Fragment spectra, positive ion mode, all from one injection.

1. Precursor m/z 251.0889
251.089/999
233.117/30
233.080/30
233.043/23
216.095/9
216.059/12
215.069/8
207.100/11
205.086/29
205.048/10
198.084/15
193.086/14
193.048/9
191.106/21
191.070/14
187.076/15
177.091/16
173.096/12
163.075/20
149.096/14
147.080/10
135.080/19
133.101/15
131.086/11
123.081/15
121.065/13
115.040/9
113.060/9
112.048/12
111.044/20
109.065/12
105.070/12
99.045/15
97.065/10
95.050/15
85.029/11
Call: C11H16NaO5+; most likely C11H16O5 as [M+Na]+. No structure assigned. (p = 0.87). Observed at 65 s.
Peak assignments: 251.089 C11H16NaO5+ precursor | 233.080 C11H14NaO4+ (loss of H2O) | 207.100 C10H16NaO3+ (loss of CO2) | 205.048 C9H10NaO4+ (loss of C2H6O) | 193.086 C11H13O3+ (loss of H3NaO2) | 193.048 C8H10NaO4+ (loss of C3H6O) | 191.070 C11H11O3+ (loss of H5NaO2) | 177.091 C11H13O2+ (loss of H3NaO3) | 163.075 C10H11O2+ (loss of CH5NaO3) | 149.096 C10H13O+ | 147.080 C10H11O+ | 133.101 C10H13+ | 131.086 C10H11+ | 121.065 C8H9O+ | 115.040 C5H7O3+ | 113.060 C6H9O2+ | 111.044 C6H7O2+ | 109.065 C7H9O+ | 105.070 C8H9+ | 99.045 C5H7O2+ | 97.065 C6H9O+ | 95.050 C6H7O+ | 85.029 C4H5O2+

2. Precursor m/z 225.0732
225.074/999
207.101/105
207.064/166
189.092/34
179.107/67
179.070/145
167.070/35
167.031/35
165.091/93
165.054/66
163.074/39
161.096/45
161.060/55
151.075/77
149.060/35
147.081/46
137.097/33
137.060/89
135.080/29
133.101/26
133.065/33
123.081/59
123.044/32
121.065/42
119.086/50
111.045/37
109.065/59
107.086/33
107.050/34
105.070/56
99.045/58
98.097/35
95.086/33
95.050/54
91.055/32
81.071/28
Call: C9H14NaO5+; most likely C9H14O5 as [M+Na]+. No structure assigned. (p = 0.77). Observed at 65 s.
Peak assignments: 225.074 C9H14NaO5+ precursor | 207.064 C9H12NaO4+ (loss of H2O) | 167.070 C9H11O3+ (loss of H3NaO2) | 167.031 C6H8NaO4+ (loss of C3H6O) | 165.054 C9H9O3+ (loss of H5NaO2) | 163.074 C8H12NaO2+ (loss of CH2O3) | 151.075 C9H11O2+ (loss of H3NaO3) | 149.060 C9H9O2+ (loss of H5NaO3) | 137.060 C8H9O2+ (loss of CH5NaO3) | 133.065 C9H9O+ (loss of H5NaO4) | 123.044 C7H7O2+ | 121.065 C8H9O+ | 111.045 C6H7O2+ | 109.065 C7H9O+ | 107.086 C8H11+ | 107.050 C7H7O+ | 105.070 C8H9+ | 99.045 C5H7O2+ | 95.086 C7H11+ | 95.050 C6H7O+ | 91.055 C7H7+ | 81.071 C6H9+

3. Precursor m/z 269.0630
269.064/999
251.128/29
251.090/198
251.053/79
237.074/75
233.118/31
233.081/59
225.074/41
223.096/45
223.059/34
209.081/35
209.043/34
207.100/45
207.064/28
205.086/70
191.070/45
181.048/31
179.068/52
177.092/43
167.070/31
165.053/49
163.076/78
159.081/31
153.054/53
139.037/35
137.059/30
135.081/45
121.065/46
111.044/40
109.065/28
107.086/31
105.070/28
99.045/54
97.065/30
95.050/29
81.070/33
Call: C10H14NaO7+; most likely C10H14O7 as [M+Na]+. No structure assigned. (p = 0.83). Observed at 66 s.
Peak assignments: 269.064 C10H14NaO7+ precursor | 251.053 C10H12NaO6+ (loss of H2O) | 225.074 C9H14NaO5+ (loss of CO2) | 209.043 C8H10NaO5+ (loss of C2H4O2) | 207.064 C9H12NaO4+ (loss of CH2O3) | 181.048 C7H10NaO4+ (loss of C3H4O3) | 179.068 C8H12NaO3+ (loss of C2H2O4) | 167.070 C9H11O3+ | 165.053 C7H10NaO3+ | 153.054 C8H9O3+ | 139.037 C5H8NaO3+ | 137.059 C8H9O2+ | 121.065 C8H9O+ | 111.044 C6H7O2+ | 109.065 C7H9O+ | 107.086 C8H11+ | 105.070 C8H9+ | 99.045 C5H7O2+ | 97.065 C6H9O+ | 95.050 C6H7O+ | 81.070 C6H9+

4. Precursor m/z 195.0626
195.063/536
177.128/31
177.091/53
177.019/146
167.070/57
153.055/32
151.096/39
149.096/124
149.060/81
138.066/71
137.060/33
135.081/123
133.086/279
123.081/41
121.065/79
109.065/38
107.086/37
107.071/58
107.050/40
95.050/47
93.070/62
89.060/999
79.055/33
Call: Best ion formula, uncertain: C8H12NaO4+. This spectrum alone may not be enough to confirm it. (p = 0.66). Observed at 66 s.
Peak assignments: 195.063 C8H12NaO4+ precursor | 121.065 C8H9O+ (loss of H3NaO3) | 107.071 C4H11O3+ (loss of C4HNaO) | 95.050 C6H7O+ | 93.070 C7H9+ | 89.060 C4H9O2+

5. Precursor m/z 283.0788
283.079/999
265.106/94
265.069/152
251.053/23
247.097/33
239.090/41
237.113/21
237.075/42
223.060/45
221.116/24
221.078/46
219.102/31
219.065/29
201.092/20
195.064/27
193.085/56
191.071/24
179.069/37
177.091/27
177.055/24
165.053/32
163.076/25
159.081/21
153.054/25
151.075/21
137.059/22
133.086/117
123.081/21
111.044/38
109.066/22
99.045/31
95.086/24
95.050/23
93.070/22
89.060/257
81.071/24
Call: C11H16NaO7+; most likely C11H16O7 as [M+Na]+. No structure assigned. (p = 0.79). Observed at 67 s.
Peak assignments: 283.079 C11H16NaO7+ precursor | 265.069 C11H14NaO6+ (loss of H2O) | 251.053 C10H12NaO6+ (loss of CH4O) | 239.090 C10H16NaO5+ (loss of CO2) | 237.075 C10H14NaO5+ (loss of CH2O2) | 193.085 C9H14NaO3+ (loss of C2H2O4) | 191.071 C11H11O3+ (loss of H5NaO4) | 179.069 C8H12NaO3+ | 177.055 C10H9O3+ | 165.053 C7H10NaO3+ | 163.076 C10H11O2+ | 153.054 C8H9O3+ | 151.075 C9H11O2+ | 137.059 C8H9O2+ | 133.086 C6H13O3+ | 111.044 C6H7O2+ | 109.066 C7H9O+ | 99.045 C5H7O2+ | 95.086 C7H11+ | 95.050 C6H7O+ | 93.070 C7H9+ | 89.060 C4H9O2+ | 81.071 C6H9+

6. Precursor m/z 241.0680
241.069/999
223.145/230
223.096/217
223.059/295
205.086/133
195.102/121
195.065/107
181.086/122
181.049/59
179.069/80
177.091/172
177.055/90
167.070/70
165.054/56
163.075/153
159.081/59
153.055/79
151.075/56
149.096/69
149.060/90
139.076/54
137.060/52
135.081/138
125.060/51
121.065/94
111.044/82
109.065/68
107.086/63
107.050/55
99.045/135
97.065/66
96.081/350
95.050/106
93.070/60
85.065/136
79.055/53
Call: C9H14NaO6+; most likely C9H14O6 as [M+Na]+. No structure assigned. (p = 0.81). Observed at 68 s.
Peak assignments: 241.069 C9H14NaO6+ precursor | 223.059 C9H12NaO5+ (loss of H2O) | 181.049 C9H9O4+ (loss of H5NaO2) | 179.069 C8H12NaO3+ (loss of CH2O3) | 167.070 C9H11O3+ (loss of H3NaO3) | 165.054 C9H9O3+ (loss of H5NaO3) | 153.055 C8H9O3+ (loss of CH5NaO3) | 149.060 C9H9O2+ (loss of H5NaO4) | 139.076 C8H11O2+ | 137.060 C8H9O2+ | 125.060 C7H9O2+ | 121.065 C8H9O+ | 111.044 C6H7O2+ | 109.065 C7H9O+ | 107.050 C7H7O+ | 99.045 C5H7O2+ | 97.065 C6H9O+ | 95.050 C6H7O+ | 93.070 C7H9+ | 85.065 C5H9O+ | 79.055 C6H7+

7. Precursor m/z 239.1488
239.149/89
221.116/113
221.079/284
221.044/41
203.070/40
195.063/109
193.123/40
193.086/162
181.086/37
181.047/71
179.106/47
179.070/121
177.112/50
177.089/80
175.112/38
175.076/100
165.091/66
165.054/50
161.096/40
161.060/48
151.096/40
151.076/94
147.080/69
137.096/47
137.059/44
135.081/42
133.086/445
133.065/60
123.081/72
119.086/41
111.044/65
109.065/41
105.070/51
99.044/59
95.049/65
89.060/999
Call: Tentatively pentaethylene glycol, OCCOCCOCCOCCOCCO or a related isomer (C10H22O6, [M+H]+). (p = 0.58). Observed at 69 s.
Ranked candidates for C10H22O6 [M+H]+: pentaethylene glycol, OCCOCCOCCOCCOCCO: 0.43 | something else: 0.57
Peak assignments: 239.149 C10H23O6+ precursor | 177.112 C8H17O4+ (loss of C2H6O2) | 151.096 C6H15O4+ (loss of C4H8O2) | 151.076 C9H11O2+ (loss of CH12O4) | 137.096 C9H13O+ | 133.086 C6H13O3+ | 119.086 C9H11+ | 111.044 C6H7O2+ | 109.065 C7H9O+ | 105.070 C8H9+ | 99.044 C5H7O2+ | 95.049 C6H7O+ | 89.060 C4H9O2+

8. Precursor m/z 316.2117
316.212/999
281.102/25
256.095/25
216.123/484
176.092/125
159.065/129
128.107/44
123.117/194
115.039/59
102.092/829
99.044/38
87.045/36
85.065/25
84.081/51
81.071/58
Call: [M+H]+ of C16H29NO5; best candidate, uncertain: COC(=O)CCC(=O)OCCN1C(C)(C)CC(O)CC1(C)C. (p = 0.61). Observed at 70 s.
Ranked candidates for C16H29NO5 [M+H]+: COC(=O)CCC(=O)OCCN1C(C)(C)CC(O)CC1(C)C: 0.61 | C=C(CC(=O)OC)OOCCN1C(C)(C)CC(O)CC1(C)C: 0.07 | COC(=O)CCC(=O)OCCN1C(C)(C)CCC(O)C1(C)C: 0.05 | something else: 0.27
Peak assignments: 316.212 C16H30NO5+ precursor | 216.123 C10H18NO4+ | 176.092 C7H14NO4+ | 159.065 C7H11O4+ | 128.107 C7H14NO+ | 123.117 C9H15+ | 115.039 C5H7O3+ | 102.092 C5H12NO+ | 99.044 C5H7O2+ | 87.045 C4H7O2+ | 84.081 C5H10N+ | 81.071 C6H9+

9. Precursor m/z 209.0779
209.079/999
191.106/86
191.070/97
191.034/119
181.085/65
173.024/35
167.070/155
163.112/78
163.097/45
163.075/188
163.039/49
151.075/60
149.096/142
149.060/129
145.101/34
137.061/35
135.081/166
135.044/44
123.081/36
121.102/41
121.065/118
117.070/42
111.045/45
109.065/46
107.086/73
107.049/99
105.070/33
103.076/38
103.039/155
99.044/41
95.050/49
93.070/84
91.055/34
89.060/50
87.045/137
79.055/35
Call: Best ion formula, uncertain: C9H14NaO4+. This spectrum alone may not be enough to confirm it. (p = 0.68). Observed at 70 s.
Peak assignments: 209.079 C9H14NaO4+ precursor | 167.070 C9H11O3+ (loss of H3NaO) | 151.075 C9H11O2+ (loss of H3NaO2) | 149.060 C9H9O2+ (loss of H5NaO2) | 137.061 C8H9O2+ (loss of CH5NaO2) | 135.044 C8H7O2+ (loss of CH7NaO2) | 121.065 C8H9O+ (loss of CH5NaO3) | 117.070 C9H9+ (loss of H5NaO4) | 111.045 C6H7O2+ (loss of C3H7NaO2) | 109.065 C7H9O+ | 107.086 C8H11+ | 107.049 C7H7O+ | 105.070 C8H9+ | 103.076 C5H11O2+ | 103.039 C4H7O3+ | 99.044 C5H7O2+ | 95.050 C6H7O+ | 93.070 C7H9+ | 91.055 C7H7+ | 89.060 C4H9O2+ | 87.045 C4H7O2+ | 79.055 C6H7+

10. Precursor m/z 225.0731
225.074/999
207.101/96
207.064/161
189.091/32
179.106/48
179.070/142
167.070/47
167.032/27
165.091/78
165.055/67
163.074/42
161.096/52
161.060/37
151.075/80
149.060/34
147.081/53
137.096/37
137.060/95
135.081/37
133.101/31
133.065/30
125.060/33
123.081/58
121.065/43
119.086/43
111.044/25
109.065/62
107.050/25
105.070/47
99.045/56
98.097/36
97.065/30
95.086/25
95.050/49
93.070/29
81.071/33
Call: Best ion formula, uncertain: C9H14NaO5+. (p = 0.60). Observed at 72 s.
Peak assignments: 225.074 C9H14NaO5+ precursor | 207.064 C9H12NaO4+ (loss of H2O) | 167.070 C9H11O3+ (loss of H3NaO2) | 167.032 C6H8NaO4+ (loss of C3H6O) | 165.055 C9H9O3+ (loss of H5NaO2) | 163.074 C8H12NaO2+ (loss of CH2O3) | 151.075 C9H11O2+ (loss of H3NaO3) | 149.060 C9H9O2+ (loss of H5NaO3) | 137.060 C8H9O2+ (loss of CH5NaO3) | 133.065 C9H9O+ (loss of H5NaO4) | 125.060 C7H9O2+ | 121.065 C8H9O+ | 111.044 C6H7O2+ | 109.065 C7H9O+ | 107.050 C7H7O+ | 105.070 C8H9+ | 99.045 C5H7O2+ | 97.065 C6H9O+ | 95.086 C7H11+ | 95.050 C6H7O+ | 93.070 C7H9+ | 81.071 C6H9+

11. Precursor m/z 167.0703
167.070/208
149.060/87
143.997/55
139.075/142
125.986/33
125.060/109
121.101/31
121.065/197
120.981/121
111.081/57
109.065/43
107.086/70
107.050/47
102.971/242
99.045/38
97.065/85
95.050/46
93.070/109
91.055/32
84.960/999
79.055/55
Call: Composition C9H11O3+; not identified further. Much of the strong signal is not assigned to this ion. Observed at 72 s.

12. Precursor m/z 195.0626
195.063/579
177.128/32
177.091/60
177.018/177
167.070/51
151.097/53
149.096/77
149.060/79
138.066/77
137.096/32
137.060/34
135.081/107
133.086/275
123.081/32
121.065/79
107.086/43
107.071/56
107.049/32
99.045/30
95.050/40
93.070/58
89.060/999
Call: Best ion formula, uncertain: C8H12NaO4+. This spectrum alone may not be enough to confirm it. (p = 0.66). Observed at 73 s.
Peak assignments: 195.063 C8H12NaO4+ precursor | 121.065 C8H9O+ (loss of H3NaO3) | 107.071 C4H11O3+ (loss of C4HNaO) | 95.050 C6H7O+ | 93.070 C7H9+ | 89.060 C4H9O2+

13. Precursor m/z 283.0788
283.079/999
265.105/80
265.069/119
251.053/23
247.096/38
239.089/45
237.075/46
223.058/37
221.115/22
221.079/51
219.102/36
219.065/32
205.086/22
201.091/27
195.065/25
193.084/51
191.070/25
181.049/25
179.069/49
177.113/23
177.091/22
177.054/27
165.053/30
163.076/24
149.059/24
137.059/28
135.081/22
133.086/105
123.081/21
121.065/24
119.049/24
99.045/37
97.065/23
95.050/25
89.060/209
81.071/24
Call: C11H16NaO7+; most likely C11H16O7 as [M+Na]+. No structure assigned. (p = 0.78). Observed at 73 s.
Peak assignments: 283.079 C11H16NaO7+ precursor | 265.069 C11H14NaO6+ (loss of H2O) | 251.053 C10H12NaO6+ (loss of CH4O) | 239.089 C10H16NaO5+ (loss of CO2) | 237.075 C10H14NaO5+ (loss of CH2O2) | 223.058 C9H12NaO5+ (loss of C2H4O2) | 221.079 C10H14NaO4+ (loss of CH2O3) | 195.065 C10H11O4+ (loss of CH5NaO3) | 193.084 C9H14NaO3+ (loss of C2H2O4) | 191.070 C11H11O3+ (loss of H5NaO4) | 179.069 C8H12NaO3+ | 177.054 C10H9O3+ | 165.053 C7H10NaO3+ | 163.076 C10H11O2+ | 149.059 C9H9O2+ | 137.059 C8H9O2+ | 133.086 C6H13O3+ | 121.065 C8H9O+ | 119.049 C8H7O+ | 99.045 C5H7O2+ | 97.065 C6H9O+ | 95.050 C6H7O+ | 89.060 C4H9O2+ | 81.071 C6H9+

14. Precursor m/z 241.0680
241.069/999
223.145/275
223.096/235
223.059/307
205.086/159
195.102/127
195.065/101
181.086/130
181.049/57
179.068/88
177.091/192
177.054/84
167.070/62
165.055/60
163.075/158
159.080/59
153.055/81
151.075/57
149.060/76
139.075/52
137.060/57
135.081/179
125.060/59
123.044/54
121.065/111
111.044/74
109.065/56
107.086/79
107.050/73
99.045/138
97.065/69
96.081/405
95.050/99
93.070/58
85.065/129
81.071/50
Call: C9H14NaO6+; most likely C9H14O6 as [M+Na]+. No structure assigned. (p = 0.93). Observed at 74 s.
Peak assignments: 241.069 C9H14NaO6+ precursor | 223.059 C9H12NaO5+ (loss of H2O) | 181.049 C9H9O4+ (loss of H5NaO2) | 179.068 C8H12NaO3+ (loss of CH2O3) | 167.070 C9H11O3+ (loss of H3NaO3) | 165.055 C9H9O3+ (loss of H5NaO3) | 153.055 C8H9O3+ (loss of CH5NaO3) | 149.060 C9H9O2+ (loss of H5NaO4) | 139.075 C8H11O2+ | 137.060 C8H9O2+ | 125.060 C7H9O2+ | 123.044 C7H7O2+ | 121.065 C8H9O+ | 111.044 C6H7O2+ | 109.065 C7H9O+ | 107.050 C7H7O+ | 99.045 C5H7O2+ | 97.065 C6H9O+ | 95.050 C6H7O+ | 93.070 C7H9+ | 85.065 C5H9O+ | 81.071 C6H9+

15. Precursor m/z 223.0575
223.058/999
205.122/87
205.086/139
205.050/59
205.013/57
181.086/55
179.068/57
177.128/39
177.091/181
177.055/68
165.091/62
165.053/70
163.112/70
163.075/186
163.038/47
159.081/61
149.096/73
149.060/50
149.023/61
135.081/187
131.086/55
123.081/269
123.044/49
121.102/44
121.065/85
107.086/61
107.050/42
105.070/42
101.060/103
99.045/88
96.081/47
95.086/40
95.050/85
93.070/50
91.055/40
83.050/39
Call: C9H12NaO5+; most likely C9H12O5 as [M+Na]+. No structure assigned. (p = 0.82). Observed at 75 s.
Peak assignments: 223.058 C9H12NaO5+ precursor | 179.068 C8H12NaO3+ (loss of CO2) | 165.053 C7H10NaO3+ (loss of C2H2O2) | 149.060 C9H9O2+ (loss of H3NaO3) | 149.023 C8H5O3+ (loss of CH7NaO2) | 123.044 C7H7O2+ | 121.065 C8H9O+ | 107.050 C7H7O+ | 105.070 C8H9+ | 101.060 C5H9O2+ | 99.045 C5H7O2+ | 95.086 C7H11+ | 95.050 C6H7O+ | 93.070 C7H9+ | 91.055 C7H7+ | 83.050 C5H7O+

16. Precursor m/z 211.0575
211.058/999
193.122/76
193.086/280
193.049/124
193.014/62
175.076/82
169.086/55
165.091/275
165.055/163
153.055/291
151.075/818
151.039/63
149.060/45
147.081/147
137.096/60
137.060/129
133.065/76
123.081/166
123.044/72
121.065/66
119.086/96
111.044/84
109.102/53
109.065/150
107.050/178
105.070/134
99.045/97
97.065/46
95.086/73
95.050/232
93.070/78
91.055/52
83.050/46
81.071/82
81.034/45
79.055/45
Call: Small ions: 111.044 C6H7O2+, 109.065 C7H9O+, 99.045 C5H7O2+, 97.065 C6H9O+, 95.050 C6H7O+, 83.050 C5H7O+, 81.071 C6H9+, 81.034 C5H5O+. Observed at 76 s.

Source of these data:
Species named by the depositors: Lingulodinium
MS platform: Q Exactive
Method: positive mode
Material: sea spray aerosol (PPL extracted)
Setting: coastal pier, red tide bloom
Dataset: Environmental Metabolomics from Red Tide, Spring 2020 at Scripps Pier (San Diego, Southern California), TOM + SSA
